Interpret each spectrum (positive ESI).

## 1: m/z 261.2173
227.128[27],216.160[9] (C11H22NO3+ (loss of C2H7N)),199.153[10],198.149[100] (C11H20NO2+ (loss of C2H9NO)),191.107[15],181.122[9],138.092[44] (C8H12NO+),126.092[19] (C7H12NO+),97.065[8] (C6H9O+),81.034[9] (C5H5O+)
Annotation?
Ion formula probably C13H29N2O3+. Another ion of the same compound would help confirm this. Confidence 0.78. It comes off at 3.3 min.

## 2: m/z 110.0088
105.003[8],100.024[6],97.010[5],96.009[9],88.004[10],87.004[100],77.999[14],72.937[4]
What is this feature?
Likely magnesium adduct ion: MgC3H4NO2+. Confidence 0.94. It comes off at 3.3 min.

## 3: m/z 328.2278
328.228[26] (C21H30NO2+ precursor),311.220[27],310.216[100] (C21H28NO+ (loss of H2O)),212.143[7] (C15H18N+),200.144[14] (C14H18N+),191.034[10],125.096[12] (C8H13O+),121.101[6] (C9H13+),91.888[6],81.070[8] (C6H9+)
Annotation?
Ion C21H30NO2+, likely [M+H]+ of C21H29NO2; structure open. Confidence 0.82. It comes off at 3.3 min.
Possible structures for C21H29NO2 [M+H]+ (probability): 0.35 butorphanol, Oc1ccc2c(c1)C13CCCCC1(O)C(C2)N(CC1CCC1)CC3 | 0.05 CCCC1CCC(CC)(CC(=O)O)c2[nH]c3c(CC)cccc3c21 | 0.04 Cc1cc2c(cc1CO)C(=CC(=O)C1CCCCC1)NC(C)(C)C2 | 0.03 CC1(C)CC=C(c2cc(C3(O)CC4CCC(C3)O4)ccc2N)CC1 | 0.53 something else

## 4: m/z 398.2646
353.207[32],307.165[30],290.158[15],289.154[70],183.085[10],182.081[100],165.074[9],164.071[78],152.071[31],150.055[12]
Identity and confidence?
Losses from the precursor: C2H7N to 353.207. Low-mass fragments fit 152.071 C8H10NO2+. Tentative formulas, best first: C20H36N3O5+ (70% of fragment height). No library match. It comes off at 3.3 min.

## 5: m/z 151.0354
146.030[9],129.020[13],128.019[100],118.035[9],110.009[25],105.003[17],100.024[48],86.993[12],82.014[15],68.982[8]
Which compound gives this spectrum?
Likely magnesium adduct ion: MgC5H7N2O2+. Confidence 0.79. It comes off at 3.3 min.

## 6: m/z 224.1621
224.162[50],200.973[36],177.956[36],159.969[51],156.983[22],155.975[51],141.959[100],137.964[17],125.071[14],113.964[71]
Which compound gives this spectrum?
Likely inorganic or metal-containing ion. A better scan would help confirm this. Confidence 0.78. It comes off at 3.3 min.

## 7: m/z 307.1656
262.155[8],182.082[37] (C9H12NO3+),166.086[8] (C9H12NO2+),165.074[10],164.071[100] (C9H10NO2+),160.133[8] (C8H18NO2+),159.065[28] (C7H11O4+),136.076[26] (C8H10NO+),120.081[26] (C8H10N+),86.096[9] (C5H12N+)
Which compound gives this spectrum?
Ion formula probably C16H23N2O4+. A better scan would help confirm this. Confidence 0.88. It comes off at 3.3 min.

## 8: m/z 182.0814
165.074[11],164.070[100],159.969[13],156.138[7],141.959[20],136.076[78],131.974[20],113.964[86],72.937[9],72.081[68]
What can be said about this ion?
Ion formula C9H12NO3+; adduct and structure open. It comes off at 3.3 min.

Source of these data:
Sample origin: Homo sapiens
Instrument: Q Exactive
Material: stool
Method: positive mode, Q Exactive
Clinical group: schizophrenia
Data set: Schizophrenia and aging study
MassIVE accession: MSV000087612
